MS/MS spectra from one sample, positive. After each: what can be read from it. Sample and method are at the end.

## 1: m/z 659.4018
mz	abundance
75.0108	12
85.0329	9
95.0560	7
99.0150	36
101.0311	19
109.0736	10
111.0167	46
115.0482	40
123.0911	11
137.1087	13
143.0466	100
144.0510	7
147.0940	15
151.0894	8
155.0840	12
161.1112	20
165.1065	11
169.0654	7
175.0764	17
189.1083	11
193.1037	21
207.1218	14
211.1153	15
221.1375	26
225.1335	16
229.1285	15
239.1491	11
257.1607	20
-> By mass alone: 123.0911 C7H11N2+. Elutes at 3.7 min.

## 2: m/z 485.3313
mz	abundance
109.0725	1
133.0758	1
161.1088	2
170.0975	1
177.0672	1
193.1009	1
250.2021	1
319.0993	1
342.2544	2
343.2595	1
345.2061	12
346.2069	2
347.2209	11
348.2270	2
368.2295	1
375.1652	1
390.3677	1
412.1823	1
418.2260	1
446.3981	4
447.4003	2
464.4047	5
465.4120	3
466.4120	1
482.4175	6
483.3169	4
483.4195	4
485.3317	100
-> By mass alone: 133.0758 C8H9N2+. Elutes at 3.8 min.

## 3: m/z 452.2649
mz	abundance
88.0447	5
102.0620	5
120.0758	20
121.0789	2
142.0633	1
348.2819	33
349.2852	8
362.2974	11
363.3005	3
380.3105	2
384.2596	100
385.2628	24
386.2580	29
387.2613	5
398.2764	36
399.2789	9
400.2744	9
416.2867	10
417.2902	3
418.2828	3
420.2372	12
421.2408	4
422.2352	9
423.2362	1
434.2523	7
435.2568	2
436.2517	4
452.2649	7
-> Neutral losses: CH4O to 420.2372, HCl to 416.2867. Elutes at 4.0 min.

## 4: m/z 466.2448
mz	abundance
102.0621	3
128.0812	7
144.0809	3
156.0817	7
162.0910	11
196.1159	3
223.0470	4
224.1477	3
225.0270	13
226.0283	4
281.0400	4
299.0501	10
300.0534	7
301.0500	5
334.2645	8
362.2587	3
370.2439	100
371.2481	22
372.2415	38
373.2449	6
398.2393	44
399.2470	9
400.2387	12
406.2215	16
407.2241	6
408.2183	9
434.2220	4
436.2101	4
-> Neutral losses: C2H4O2 to 406.2215. By mass alone: 128.0812 C5H10N3O+. Elutes at 4.1 min.

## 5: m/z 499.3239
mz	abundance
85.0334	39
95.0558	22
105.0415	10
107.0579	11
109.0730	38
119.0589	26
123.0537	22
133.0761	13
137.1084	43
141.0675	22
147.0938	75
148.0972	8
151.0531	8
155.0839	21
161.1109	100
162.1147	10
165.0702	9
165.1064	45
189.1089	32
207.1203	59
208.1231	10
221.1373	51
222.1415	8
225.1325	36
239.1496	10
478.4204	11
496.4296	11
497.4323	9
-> By mass alone: 165.0702 C13H9+, 133.0761 C8H9N2+. Elutes at 4.1 min.

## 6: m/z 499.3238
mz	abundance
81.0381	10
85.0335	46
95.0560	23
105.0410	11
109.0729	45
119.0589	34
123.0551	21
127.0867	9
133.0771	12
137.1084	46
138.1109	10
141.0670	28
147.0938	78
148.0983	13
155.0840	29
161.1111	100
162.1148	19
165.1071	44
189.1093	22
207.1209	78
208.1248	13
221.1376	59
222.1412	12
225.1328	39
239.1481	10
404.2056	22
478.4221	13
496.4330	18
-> By mass alone: 127.0867 C6H11N2O+, 123.0551 C6H7N2O+. Elutes at 4.2 min.

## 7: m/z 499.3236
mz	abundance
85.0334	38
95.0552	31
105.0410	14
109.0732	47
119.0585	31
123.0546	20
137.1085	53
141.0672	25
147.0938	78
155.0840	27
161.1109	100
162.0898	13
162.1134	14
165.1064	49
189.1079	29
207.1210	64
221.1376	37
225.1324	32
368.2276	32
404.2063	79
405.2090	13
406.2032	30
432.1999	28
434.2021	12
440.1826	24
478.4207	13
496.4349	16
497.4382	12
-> Unknown. Elutes at 4.2 min.

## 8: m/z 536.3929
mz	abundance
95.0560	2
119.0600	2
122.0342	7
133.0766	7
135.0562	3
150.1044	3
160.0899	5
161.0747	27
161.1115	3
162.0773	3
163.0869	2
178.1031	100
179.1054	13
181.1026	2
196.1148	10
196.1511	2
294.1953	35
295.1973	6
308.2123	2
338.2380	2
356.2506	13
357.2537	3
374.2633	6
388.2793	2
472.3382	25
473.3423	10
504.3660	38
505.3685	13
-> Neutral losses: CH4O to 504.3660. By mass alone: 133.0766 C8H9N2+. Elutes at 4.2 min.

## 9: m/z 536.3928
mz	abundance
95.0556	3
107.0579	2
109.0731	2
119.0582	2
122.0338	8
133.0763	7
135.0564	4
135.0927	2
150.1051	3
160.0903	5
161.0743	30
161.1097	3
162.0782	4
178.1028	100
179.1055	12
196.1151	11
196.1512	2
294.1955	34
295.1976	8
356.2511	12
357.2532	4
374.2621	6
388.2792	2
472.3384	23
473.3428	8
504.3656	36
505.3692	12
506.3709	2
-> Neutral losses: CH4O to 504.3656. By mass alone: 133.0763 C8H9N2+. Elutes at 4.2 min.

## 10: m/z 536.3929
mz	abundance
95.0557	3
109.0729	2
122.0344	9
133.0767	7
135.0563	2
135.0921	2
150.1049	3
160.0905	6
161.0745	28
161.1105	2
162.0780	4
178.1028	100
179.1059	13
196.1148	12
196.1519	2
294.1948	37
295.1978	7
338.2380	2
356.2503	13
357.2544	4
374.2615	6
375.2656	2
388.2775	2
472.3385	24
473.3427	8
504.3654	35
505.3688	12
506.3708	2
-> Neutral losses: CH4O to 504.3654. By mass alone: 122.0344 C5H4N3O+. Elutes at 4.3 min.

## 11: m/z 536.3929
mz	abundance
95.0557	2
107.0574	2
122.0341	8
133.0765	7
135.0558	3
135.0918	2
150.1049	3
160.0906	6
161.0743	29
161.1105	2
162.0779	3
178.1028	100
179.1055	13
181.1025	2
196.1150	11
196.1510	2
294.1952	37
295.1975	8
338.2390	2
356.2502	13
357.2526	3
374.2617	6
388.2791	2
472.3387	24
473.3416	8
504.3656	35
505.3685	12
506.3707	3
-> Neutral losses: CH4O to 504.3656. By mass alone: 133.0765 C8H9N2+. Elutes at 4.3 min.

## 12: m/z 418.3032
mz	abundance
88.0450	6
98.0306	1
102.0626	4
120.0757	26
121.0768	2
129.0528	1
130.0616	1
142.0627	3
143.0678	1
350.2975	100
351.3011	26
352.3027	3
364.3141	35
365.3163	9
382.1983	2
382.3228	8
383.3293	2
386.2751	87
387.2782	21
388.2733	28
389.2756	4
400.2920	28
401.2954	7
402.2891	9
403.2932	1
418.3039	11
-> Neutral losses: H2O to 400.2920, CH4O to 386.2751. Elutes at 4.4 min.

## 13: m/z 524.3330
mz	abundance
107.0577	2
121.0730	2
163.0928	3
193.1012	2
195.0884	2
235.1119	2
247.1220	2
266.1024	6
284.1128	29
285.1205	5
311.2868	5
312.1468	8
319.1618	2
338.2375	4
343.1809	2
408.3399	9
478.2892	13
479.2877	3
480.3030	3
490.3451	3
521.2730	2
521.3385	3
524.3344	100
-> Neutral losses: H2S to 490.3451, C2H6O to 478.2892. Elutes at 4.4 min.

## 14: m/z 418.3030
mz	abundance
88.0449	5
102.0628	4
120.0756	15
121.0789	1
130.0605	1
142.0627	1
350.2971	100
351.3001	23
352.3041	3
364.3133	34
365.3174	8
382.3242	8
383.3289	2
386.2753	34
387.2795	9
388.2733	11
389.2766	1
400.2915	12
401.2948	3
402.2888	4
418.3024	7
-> Neutral losses: H2O to 400.2915, CH4O to 386.2753. Elutes at 4.5 min.

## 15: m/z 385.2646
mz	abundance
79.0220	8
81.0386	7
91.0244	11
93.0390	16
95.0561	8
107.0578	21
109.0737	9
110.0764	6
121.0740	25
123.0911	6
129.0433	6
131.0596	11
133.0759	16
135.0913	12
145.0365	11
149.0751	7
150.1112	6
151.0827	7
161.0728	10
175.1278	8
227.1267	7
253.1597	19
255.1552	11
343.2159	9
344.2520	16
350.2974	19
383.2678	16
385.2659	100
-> Neutral losses: C3H6 to 343.2159. By mass alone: 135.0913 C8H11N2+, 133.0759 C8H9N2+, 123.0911 C7H11N2+. Elutes at 4.6 min.

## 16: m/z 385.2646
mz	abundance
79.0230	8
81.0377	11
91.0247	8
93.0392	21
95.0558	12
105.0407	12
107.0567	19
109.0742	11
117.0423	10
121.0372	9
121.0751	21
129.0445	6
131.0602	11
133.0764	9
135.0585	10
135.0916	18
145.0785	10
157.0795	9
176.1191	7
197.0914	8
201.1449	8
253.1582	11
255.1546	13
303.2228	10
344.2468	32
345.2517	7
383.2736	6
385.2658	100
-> By mass alone: 135.0916 C8H11N2+, 133.0764 C8H9N2+, 131.0602 C8H7N2+, 129.0445 C8H5N2+. Elutes at 4.7 min.

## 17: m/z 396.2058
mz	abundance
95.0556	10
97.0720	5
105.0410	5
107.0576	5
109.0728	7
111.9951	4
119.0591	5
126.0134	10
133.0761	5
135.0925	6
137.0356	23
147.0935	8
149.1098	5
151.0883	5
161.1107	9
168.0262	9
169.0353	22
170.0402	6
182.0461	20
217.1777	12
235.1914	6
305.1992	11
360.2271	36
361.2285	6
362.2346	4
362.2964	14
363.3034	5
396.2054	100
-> By mass alone: 133.0761 C8H9N2+. Elutes at 4.7 min.

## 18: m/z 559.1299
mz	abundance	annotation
73.0135	1
207.0158	1
223.0468	8	C6H9ClN6Na+
224.0477	4
225.0423	5
226.0323	2	C13H8NOS+
227.0242	4
266.9868	1
268.9835	1
281.0388	1
283.0382	1
284.9991	4
285.9970	2
286.9958	4
287.9961	1
299.0523	4	C20H11OS+
300.0519	3
301.0476	6
302.0483	1
355.0612	3
356.0618	3	C18H15ClN3OS+
357.0601	10
358.0579	3
359.0581	1
361.0176	1	C18H11ClN2NaOS+ (loss of C8H14N4O2)
373.0919	2	C15H17ClN5NaO3+•
557.2518	2
559.1288	100	precursor
-> Tentative composition C26H25ClN6NaO3S+. A better scan would help confirm this. Elutes at 5.0 min.
Candidates for C26H25ClN6O3S [M+Na]+, with the chance of each: N#CCCN(C1CCCC1)S(=O)(=O)c1ccc(Nc2ncc3c(n2)-c2ccc(Cl)cc2NC(=O)C3)cc1 (0.08); [C-]#[N+]CCN(C1CCCC1)S(=O)(=O)c1ccc(Nc2ncc3c(n2)-c2ccc(Cl)cc2NC(=O)C3)cc1 (0.03); not listed (0.89)

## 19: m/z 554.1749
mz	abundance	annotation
73.0138	9
91.0270	4
207.0146	9
223.0474	86
224.0478	18
225.0273	48
226.0272	11
266.9867	16
281.0388	19
282.0400	6
284.9984	50
285.9985	12
286.9956	8
297.0701	7
299.0512	67
300.0520	19
301.0491	11
303.0089	5
355.0613	100
356.0620	35
357.0603	20
358.0598	4	C18H9ClN7+ (loss of C8H20O3S)
359.0205	7
371.0937	16
372.0942	6
373.0803	5
432.2380	4
434.2357	14
-> Tentative composition C26H29ClN7O3S+. Another ion of the same compound would help confirm this. Elutes at 5.0 min.

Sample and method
Organism or sample type: Moorena bouillonii
Acquired on: impact HD
Study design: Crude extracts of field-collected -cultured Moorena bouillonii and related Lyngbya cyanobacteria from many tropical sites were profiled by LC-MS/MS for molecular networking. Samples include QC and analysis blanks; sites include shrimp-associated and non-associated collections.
Shrimp association: shrimp
Latitude and longitude as deposited: 15.16 N, 145.70 E
Setting: Saipan
Extract: dichloromethane-methanol (2:1)
Material: cyanobacterial biomass
Title: Moorena bouillonii extracts
